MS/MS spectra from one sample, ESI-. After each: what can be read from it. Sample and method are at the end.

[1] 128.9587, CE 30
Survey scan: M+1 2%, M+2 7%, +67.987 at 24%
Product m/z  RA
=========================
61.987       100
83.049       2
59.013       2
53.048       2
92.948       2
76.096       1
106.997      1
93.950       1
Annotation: Ion formula probably C3HN2S2-. Much of the strong signal is not assigned to this ion. Elutes at 0.7 min.

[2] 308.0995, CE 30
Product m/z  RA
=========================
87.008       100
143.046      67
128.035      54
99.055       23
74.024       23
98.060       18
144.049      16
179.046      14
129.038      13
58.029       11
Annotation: Not annotated. The spectrum may be mixed. Elutes at 0.9 min.

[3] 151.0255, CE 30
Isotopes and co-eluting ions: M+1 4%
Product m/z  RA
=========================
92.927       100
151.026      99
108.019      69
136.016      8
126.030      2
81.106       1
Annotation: Ion formula probably C4H7O6-. Another ion of the same compound would help confirm this. Much of the strong signal is not assigned to this ion. Elutes at 0.9 min.

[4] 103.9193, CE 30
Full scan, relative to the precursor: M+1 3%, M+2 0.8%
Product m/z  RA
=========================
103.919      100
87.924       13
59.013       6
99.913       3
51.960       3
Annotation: Likely inorganic or metal-containing ion. Estimated probability 0.65. Elutes at 2.2 min.

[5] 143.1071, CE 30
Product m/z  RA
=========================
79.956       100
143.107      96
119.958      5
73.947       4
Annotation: Ion formula probably C8H15O2-. Much of the strong signal is not assigned to this ion. The spectrum may be mixed. Elutes at 4.8 min.

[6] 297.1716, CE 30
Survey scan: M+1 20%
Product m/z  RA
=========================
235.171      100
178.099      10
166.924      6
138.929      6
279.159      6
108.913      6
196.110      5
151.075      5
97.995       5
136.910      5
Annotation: Candidate ion formulas, none certain: C16H25O5- 0.73; C17H21N4O- 0.26. If right, neutral C16H26O5, [M-H]-. Elutes at 5.2 min.

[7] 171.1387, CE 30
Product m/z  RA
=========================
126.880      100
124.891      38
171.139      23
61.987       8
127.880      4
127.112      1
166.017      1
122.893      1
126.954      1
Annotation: C10H19O2-; most likely C10H20O2 as [M-H]-. No structure assigned. Much of the strong signal is not assigned to this ion. The spectrum may be mixed. Elutes at 5.8 min.

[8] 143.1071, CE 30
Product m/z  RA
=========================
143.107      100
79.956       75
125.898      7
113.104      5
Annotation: Ion formula probably C8H15O2-. The spectrum may be mixed. Elutes at 6.4 min.

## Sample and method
Sample origin: Homo sapiens
Mass spectrometer: Thermo Q Exactive Orbitrap
Treatment: normoxia (control)
Method: negative mode, reversed phase
Material: cultured cells
Strain: 5637 bladder cancer cell line
Time: 24 h
Sample: sample source: 5637 cells
Dataset: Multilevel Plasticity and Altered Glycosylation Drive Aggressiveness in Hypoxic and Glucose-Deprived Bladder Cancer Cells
